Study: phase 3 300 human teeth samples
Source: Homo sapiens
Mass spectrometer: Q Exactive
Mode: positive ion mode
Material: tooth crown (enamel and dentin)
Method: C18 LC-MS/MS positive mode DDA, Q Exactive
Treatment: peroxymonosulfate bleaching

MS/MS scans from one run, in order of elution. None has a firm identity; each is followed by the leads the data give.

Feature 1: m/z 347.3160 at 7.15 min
89.0599 100
151.0968 35 C6H15O4+
133.0864 10
97.0649 9 C6H9O+
169.0861 9
123.0805 7
99.0440 4 C5H7O2+
109.0650 4 C7H9O+
113.0602 4
101.0604 4
107.0706 4
57.0705 3
95.0852 3
180.1187 3
152.1003 3
141.0915 3
69.9361 3
74.0965 3
54.9469 2
55.9768 2
Result: Tentatively 2-[2-(2-tetradecoxyethoxy)ethoxy]ethanol, CCCCCCCCCCCCCCOCCOCCOCCO or a related isomer (C20H42O4, [M+H]+). Class: Organooxygen compounds.
Ranked candidates for C20H42O4 [M+H]+: 2-[2-(2-tetradecoxyethoxy)ethoxy]ethanol, CCCCCCCCCCCCCCOCCOCCOCCO (56%); not listed (44%)

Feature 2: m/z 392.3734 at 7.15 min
89.0599 100
151.0971 43 C6H15O4+
133.0864 41
149.0236 27
97.0648 16 C6H9O+
195.1239 15
99.0442 12 C5H7O2+
113.0599 11 C6H9O2+
115.0756 11 C6H11O2+
109.0649 9 C7H9O+
101.0599 8 C5H9O2+
123.1177 7 C9H15+
71.0859 7 C5H11+
95.0857 7 C7H11+
111.0811 7 C7H11O+
121.1014 6 C9H13+
123.0809 6
219.1398 6
157.7987 5
223.9943 5
55.0549 5 C4H7+
Result: Tentatively 2-[2-(2-hexadecoxyethoxy)ethoxy]ethanol, CCCCCCCCCCCCCCCCOCCOCCOCCO or a related isomer (C22H46O4, [M+NH4]+). A better scan would help confirm this.
Ranked candidates for C22H46O4 [M+NH4]+: 2-[2-(2-hexadecoxyethoxy)ethoxy]ethanol, CCCCCCCCCCCCCCCCOCCOCCOCCO (59%); not listed (41%)

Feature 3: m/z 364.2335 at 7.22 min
89.0599 100 C4H9O2+
151.0970 56 C6H15O4+
133.0867 16 C6H13O3+
97.0650 14 C6H9O+
71.0859 11 C5H11+
123.0809 9
115.0755 8 C6H11O2+
99.0445 8 C5H7O2+
57.0704 8 C4H9+
101.0600 7 C5H9O2+
109.0649 6 C7H9O+
85.1015 6 C6H13+
125.0598 5 C7H9O2+
113.0598 5 C6H9O2+
111.0809 4 C7H11O+
73.0287 4 C3H5O2+
83.0860 4
127.0760 3
107.0704 3
169.0859 3
69.0704 3
95.0855 3
109.1018 3
93.0698 3
229.0047 3
66.0653 3
60.9202 2
Result: Best ion formula, uncertain: C17H34NO7+.

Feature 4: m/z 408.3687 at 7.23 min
89.0599 100
133.0864 46
195.1232 30 C8H19O5+
71.0860 15 C5H11+
57.0704 13 C4H9+
85.1016 12 C6H13+
97.0652 9 C6H9O+
107.0704 8 C4H11O3+
151.0971 8 C6H15O4+
177.1123 8
99.0442 6 C5H7O2+
59.0497 5 C3H7O+
113.0601 3
111.0805 3
55.0548 3
69.0702 3
107.9673 3
123.0807 3
73.0652 3
85.0287 2
83.0857 2
97.1012 2
101.0591 2
85.0652 2
90.0631 2
95.0860 2
109.0652 2
381.9780 2
141.8966 2
119.9776 2
72.0893 2
395.7927 2
57.0340 2
71.0494 1
Result: Tentatively 2-[2-[2-(2-tetradecoxyethoxy)ethoxy]ethoxy]ethanol, CCCCCCCCCCCCCCOCCOCCOCCOCCO or a related isomer (C22H46O5, [M+NH4]+). Class: Organooxygen compounds.
Ranked candidates for C22H46O5 [M+NH4]+: 2-[2-[2-(2-tetradecoxyethoxy)ethoxy]ethoxy]ethanol, CCCCCCCCCCCCCCOCCOCCOCCOCCO (62%); not listed (38%)

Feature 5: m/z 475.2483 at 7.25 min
475.2488 100 C30H35O5+ (precursor)
404.1633 18 C25H24O5+•
432.1903 17
447.2182 14 C28H31O5+ (loss of C2H4)
433.1955 13
460.2260 10 C29H32O5+•
97.0650 7 C6H9O+
89.0598 7
457.2403 6
405.1663 6
461.2287 6
283.2637 5
123.0809 5
99.0442 5 C5H7O2+
107.9669 5
448.2166 5
458.2415 4
107.0858 4 C8H11+
417.1704 4 C26H25O5+ (loss of C4H10)
448.2673 4
101.0596 4 C5H9O2+
165.0900 4
95.0859 3 C7H11+
392.6637 3
151.0750 3 C9H11O2+
102.9119 3
177.0542 3 C10H9O3+
169.0871 3 C9H13O3+
104.1292 2
55.0549 2 C4H7+
Result: Best ion formula, uncertain: C30H35O5+. This ion alone may not settle the call.

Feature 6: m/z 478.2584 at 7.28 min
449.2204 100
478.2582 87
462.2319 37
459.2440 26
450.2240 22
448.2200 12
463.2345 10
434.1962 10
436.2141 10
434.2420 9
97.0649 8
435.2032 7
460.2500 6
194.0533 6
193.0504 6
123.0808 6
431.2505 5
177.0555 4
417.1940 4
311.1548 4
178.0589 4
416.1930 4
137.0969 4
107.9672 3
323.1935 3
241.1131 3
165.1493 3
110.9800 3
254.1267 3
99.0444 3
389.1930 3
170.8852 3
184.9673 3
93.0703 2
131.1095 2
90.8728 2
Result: By mass alone: 97.0649 C6H9O+. Formula: undetermined. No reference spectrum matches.

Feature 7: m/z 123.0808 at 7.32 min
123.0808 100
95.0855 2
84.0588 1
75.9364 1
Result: The ion is C8H11O+.

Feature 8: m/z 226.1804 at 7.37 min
90.9768 100
95.0856 64 C7H11+
173.1329 64 C13H17+ (loss of 2 H2O + NH3)
81.0702 63 C6H9+
107.0860 46 C8H11+
131.0857 35 C10H11+ (loss of C3H13NO2)
93.0703 28 C7H9+
121.1013 24 C9H13+
67.0546 24 C5H7+
83.0857 20 C6H11+
163.1482 19 C12H19+ (loss of CH5NO2)
226.1809 18 C13H24NO2+ (precursor)
149.1327 17 C11H17+ (loss of C2H7NO2)
147.1171 15 C11H15+ (loss of C2H9NO2)
180.1746 15 C12H22N+ (loss of CH2O2)
79.0546 12 C6H7+
97.0648 12 C6H9O+
109.1015 12 C8H13+
69.0703 12 C5H9+
135.1175 11 C10H15+ (loss of C3H9NO2)
123.0808 11
109.0647 11 C7H9O+
173.1464 9
145.1011 9 C11H13+ (loss of C2H11NO2)
143.9590 9
139.1117 8 C9H15O+ (loss of C4H9NO)
111.0805 7 C7H11O+
208.1714 7
114.9563 7
158.9648 6
91.0544 6 C7H7+
85.0654 6 C5H9O+
95.0494 6 C6H7O+
57.0704 5 C4H9+
117.0706 5 C9H9+
125.0499 5
Result: The ion is C13H24NO2+.

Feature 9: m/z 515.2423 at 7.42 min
323.0899 100 C17H16NaO5+
295.0943 54 C16H16NaO4+
349.1422 18 C20H22NaO4+
324.0935 10
366.1432 8
365.1351 8
123.0420 7 C5H8NaO2+
323.1246 5
123.1174 5 C9H15+
159.0953 4
296.0993 4
207.2281 4
76.0201 3
Result: Best ion formula, uncertain: C30H36NaO6+. This ion alone may not settle the call.

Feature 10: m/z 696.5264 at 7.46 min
309.2794 100 C20H37O2+
310.2827 33
89.0599 21 C4H9O2+
133.0865 11 C6H13O3+
311.2852 3
83.0857 2
95.0855 2
69.0703 2
81.0703 2
109.1013 2
87.0443 1
97.1013 1
121.1017 1
90.0631 1
67.0547 1
Result: Tentatively CCCCCCCCC=CCCCCCCCC(=O)OCCOCCOCCOCCOCCOCCOCCOCCOCCO or a related isomer (C36H70O11, [M+NH4]+). Class: Fatty Acyls.
Ranked candidates for C36H70O11 [M+NH4]+: CCCCCCCCC=CCCCCCCCC(=O)OCCOCCOCCOCCOCCOCCOCCOCCOCCO (65%); not listed (35%)

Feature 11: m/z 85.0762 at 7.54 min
85.0763 100 C4H9N2+ (precursor)
68.0498 17 C4H6N+ (loss of NH3)
58.0657 11 C3H8N+ (loss of HCN)
53.9817 4
Result: Likely formula C4H8N2 ([M+H]+, ion C4H9N2+).

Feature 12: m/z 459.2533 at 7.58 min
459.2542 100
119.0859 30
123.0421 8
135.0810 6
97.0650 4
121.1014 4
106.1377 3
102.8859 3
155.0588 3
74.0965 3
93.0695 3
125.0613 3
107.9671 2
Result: By mass alone: 135.0810 C9H11O+, 121.1014 C9H13+, 119.0859 C9H11+, 97.0650 C6H9O+, 74.0965 C4H12N+. Formula: undetermined. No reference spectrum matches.

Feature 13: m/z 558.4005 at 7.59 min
181.0499 100 C9H9O4+
253.0708 55 C12H13O6+
209.0809 51 C11H13O4+
163.0754 43 C10H11O2+
207.0655 32 C11H11O4+
225.0755 24 C11H13O5+
235.0606 17 C12H11O5+
263.1276 16 C15H19O4+
254.0763 15
210.0845 12
182.0538 10
181.0853 9
153.0543 7 C8H9O3+
161.0602 7 C10H9O2+
163.1526 6
Result: Tentatively tetrapentyl cyclohexane-1,2,4,5-tetracarboxylate, CCCCCOC(=O)C1CC(C(=O)OCCCCC)C(C(=O)OCCCCC)CC1C(=O)OCCCCC or a related isomer (C30H52O8, [M+NH4]+). Class: Carboxylic acids and derivatives.

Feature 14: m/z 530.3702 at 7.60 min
181.0500 100 C9H9O4+
209.0813 56 C11H13O4+
163.0757 55 C10H11O2+
253.0709 52 C12H13O6+
207.0658 43 C11H11O4+
235.0605 30 C12H11O5+
225.0761 28 C11H13O5+
263.1279 17 C15H19O4+
181.0855 15 C10H13O3+
182.0536 14
191.0709 12 C11H11O3+
179.0706 12 C10H11O3+
254.0745 12
153.0548 12 C8H9O3+
210.0847 11
164.0791 9
161.0598 9 C10H9O2+
208.0695 8
135.0808 6 C9H11O+
236.0640 6
189.0550 5 C11H9O3+
235.1339 4
264.1320 4
309.1337 4
281.1394 3
226.0785 3
109.0650 3
133.0653 3
182.0891 2
180.0734 2
162.0641 2
192.0747 2
55.0184 2
154.0589 2
149.0598 1
211.9369 1
Result: Likely formula C28H48O8 ([M+NH4]+, ion C28H52NO8+). A better scan would help confirm this.

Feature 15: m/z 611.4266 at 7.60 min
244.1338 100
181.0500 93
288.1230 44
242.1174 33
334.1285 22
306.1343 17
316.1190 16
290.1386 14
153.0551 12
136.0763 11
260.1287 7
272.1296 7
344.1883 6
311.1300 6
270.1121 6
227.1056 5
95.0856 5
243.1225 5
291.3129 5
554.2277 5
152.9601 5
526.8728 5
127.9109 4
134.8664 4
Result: By mass alone: 153.0551 C8H9O3+, 136.0763 C8H10NO+, 95.0856 C7H11+. Formula: undetermined. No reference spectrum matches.

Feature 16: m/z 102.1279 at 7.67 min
102.1280 100 C6H16N+ (precursor)
59.0609 12
74.0968 11 C4H12N+ (loss of C2H4)
58.0657 3 C3H8N+ (loss of C3H8)
72.0811 2 C4H10N+ (loss of C2H6)
60.0450 1
Result: The ion is C6H16N+. Class: Organonitrogen compounds.
